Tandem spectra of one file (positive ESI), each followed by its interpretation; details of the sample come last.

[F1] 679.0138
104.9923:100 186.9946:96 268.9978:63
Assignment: Probably not a sample metabolite as such: salt cluster ion, C16H24O16Na9+. Confidence 0.62.

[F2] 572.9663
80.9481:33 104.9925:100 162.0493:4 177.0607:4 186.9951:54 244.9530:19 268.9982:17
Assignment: Probably not a sample metabolite as such: salt cluster ion, C12H18O12ClNa8+. Confidence 0.81.

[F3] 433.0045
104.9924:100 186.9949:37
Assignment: Probably not a sample metabolite as such: salt cluster ion, C10H15O10Na6+. Confidence 0.87.

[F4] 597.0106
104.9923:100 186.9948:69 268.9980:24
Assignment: Probably not a sample metabolite as such: salt cluster ion, C14H21O14Na8+. Confidence 0.92.

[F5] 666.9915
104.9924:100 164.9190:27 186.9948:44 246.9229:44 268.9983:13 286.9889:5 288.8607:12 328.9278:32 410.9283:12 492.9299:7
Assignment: Reads as inorganic or metal-containing ion. Confidence 0.65.

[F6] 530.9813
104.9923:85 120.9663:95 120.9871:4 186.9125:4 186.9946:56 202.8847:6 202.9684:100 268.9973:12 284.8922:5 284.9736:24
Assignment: Reads as inorganic or metal-containing ion. Confidence 0.80.

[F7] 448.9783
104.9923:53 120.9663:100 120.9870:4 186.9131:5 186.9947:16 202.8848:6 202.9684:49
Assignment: Reads as inorganic or metal-containing ion. Confidence 0.80.

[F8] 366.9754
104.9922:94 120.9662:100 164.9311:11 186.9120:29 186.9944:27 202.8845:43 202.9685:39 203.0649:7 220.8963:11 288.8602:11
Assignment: Probably not a sample metabolite as such: salt cluster ion, C6H12O10PNa4+. Confidence 0.93.

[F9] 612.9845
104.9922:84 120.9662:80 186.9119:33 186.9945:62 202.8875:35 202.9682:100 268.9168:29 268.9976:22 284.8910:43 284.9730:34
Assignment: Reads as inorganic or metal-containing ion. Confidence 0.80.

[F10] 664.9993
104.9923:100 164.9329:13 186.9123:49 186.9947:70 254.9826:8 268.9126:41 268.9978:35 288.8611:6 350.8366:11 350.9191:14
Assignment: Reads as inorganic or metal-containing ion. Confidence 0.65.

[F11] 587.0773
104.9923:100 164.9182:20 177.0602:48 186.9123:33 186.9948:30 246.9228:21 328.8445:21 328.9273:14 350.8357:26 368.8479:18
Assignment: Reads as inorganic or metal-containing ion. Confidence 0.65.

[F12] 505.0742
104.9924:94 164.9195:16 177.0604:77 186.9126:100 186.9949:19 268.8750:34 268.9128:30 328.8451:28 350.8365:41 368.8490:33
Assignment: Reads as inorganic or metal-containing ion. Confidence 0.65.

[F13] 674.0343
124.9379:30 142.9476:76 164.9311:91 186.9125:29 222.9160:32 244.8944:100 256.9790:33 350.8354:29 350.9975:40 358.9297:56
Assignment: Reads as inorganic or metal-containing ion. Confidence 0.80.

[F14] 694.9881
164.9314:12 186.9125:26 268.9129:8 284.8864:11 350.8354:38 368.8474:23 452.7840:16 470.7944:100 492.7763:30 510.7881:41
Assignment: Reads as inorganic or metal-containing ion. Confidence 0.65.

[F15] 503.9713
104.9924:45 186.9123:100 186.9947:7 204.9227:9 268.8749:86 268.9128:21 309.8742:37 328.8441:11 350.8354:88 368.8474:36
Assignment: Reads as inorganic or metal-containing ion. Confidence 0.65.

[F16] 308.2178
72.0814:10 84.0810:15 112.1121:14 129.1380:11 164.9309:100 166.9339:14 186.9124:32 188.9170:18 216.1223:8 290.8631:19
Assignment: Best ion formula, uncertain: C13H30N3O5+. The call may need more than this one scan. Some main peaks are unassigned, so the spectrum may be mixed.

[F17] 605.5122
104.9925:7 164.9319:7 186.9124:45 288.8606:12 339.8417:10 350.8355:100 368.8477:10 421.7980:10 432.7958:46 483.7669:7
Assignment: Reads as inorganic or metal-containing ion. Confidence 0.65.

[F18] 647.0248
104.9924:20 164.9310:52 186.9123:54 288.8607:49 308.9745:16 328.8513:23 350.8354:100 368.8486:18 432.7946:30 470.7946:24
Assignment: Reads as inorganic or metal-containing ion. Confidence 0.65.

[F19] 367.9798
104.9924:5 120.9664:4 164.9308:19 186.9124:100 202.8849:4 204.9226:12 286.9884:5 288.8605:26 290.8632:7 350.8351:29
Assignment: Reads as inorganic or metal-containing ion. Confidence 0.65.

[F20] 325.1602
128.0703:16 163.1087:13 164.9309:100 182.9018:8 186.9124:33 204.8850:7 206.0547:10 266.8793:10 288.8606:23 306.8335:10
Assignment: Composition C12H25N2O8+; not identified further. A better scan would help confirm this. Some main peaks are unassigned, so the spectrum may be mixed.

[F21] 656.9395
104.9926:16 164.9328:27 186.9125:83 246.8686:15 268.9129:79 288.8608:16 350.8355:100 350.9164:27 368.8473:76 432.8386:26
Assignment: Reads as inorganic or metal-containing ion. Confidence 0.65.

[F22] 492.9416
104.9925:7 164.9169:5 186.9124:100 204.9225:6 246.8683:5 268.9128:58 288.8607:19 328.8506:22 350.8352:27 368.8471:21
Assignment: Reads as inorganic or metal-containing ion. Confidence 0.80.

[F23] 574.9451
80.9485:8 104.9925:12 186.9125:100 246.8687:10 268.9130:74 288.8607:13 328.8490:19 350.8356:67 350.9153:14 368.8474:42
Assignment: Reads as inorganic or metal-containing ion. Confidence 0.65.

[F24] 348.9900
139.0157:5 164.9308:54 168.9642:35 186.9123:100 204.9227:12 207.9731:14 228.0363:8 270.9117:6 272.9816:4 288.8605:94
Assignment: Reads as inorganic or metal-containing ion. Confidence 0.65.

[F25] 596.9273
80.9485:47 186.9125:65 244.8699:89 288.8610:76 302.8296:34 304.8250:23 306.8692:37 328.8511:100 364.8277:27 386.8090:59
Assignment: Reads as inorganic or metal-containing ion. Confidence 0.65.

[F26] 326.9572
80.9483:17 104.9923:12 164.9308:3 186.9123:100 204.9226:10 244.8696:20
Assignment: Reads as inorganic or metal-containing ion. Confidence 0.80.

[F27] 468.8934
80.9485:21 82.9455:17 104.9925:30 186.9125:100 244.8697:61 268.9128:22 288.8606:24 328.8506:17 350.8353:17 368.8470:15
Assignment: Reads as inorganic or metal-containing ion. Confidence 0.65.

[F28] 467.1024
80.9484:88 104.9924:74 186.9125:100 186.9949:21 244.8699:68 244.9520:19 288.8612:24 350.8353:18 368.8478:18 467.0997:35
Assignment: Reads as inorganic or metal-containing ion. Confidence 0.80.

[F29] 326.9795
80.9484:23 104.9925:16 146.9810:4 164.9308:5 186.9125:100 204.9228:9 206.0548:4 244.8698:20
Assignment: Reads as inorganic or metal-containing ion. Confidence 0.65.

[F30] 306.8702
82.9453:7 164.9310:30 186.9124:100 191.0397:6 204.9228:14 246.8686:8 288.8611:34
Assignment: Reads as inorganic or metal-containing ion. Confidence 0.80.

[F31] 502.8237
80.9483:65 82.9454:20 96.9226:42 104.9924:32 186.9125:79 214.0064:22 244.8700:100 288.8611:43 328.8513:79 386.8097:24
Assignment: Reads as inorganic or metal-containing ion. Confidence 0.65.

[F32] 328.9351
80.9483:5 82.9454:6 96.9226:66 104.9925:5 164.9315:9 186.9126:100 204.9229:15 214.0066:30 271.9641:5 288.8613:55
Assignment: Reads as inorganic or metal-containing ion. Confidence 0.65.

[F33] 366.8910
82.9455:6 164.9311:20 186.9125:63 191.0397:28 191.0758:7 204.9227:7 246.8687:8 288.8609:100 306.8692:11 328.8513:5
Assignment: Reads as inorganic or metal-containing ion. Confidence 0.65.

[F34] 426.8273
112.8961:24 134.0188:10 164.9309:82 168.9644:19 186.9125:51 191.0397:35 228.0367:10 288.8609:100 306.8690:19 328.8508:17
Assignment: Reads as inorganic or metal-containing ion. Confidence 0.65.

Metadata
Study organism: Rattus norvegicus
MS platform: Thermo Q Exactive HF-X Orbitrap
Sample: method: positive ion mode, reversed phase HSS T3; chromatography: Reversed phase; ACQUITY UPLC HSS T3 (100 x 2.1mm,1.8um); material: Rat H9C2 cell line
Project: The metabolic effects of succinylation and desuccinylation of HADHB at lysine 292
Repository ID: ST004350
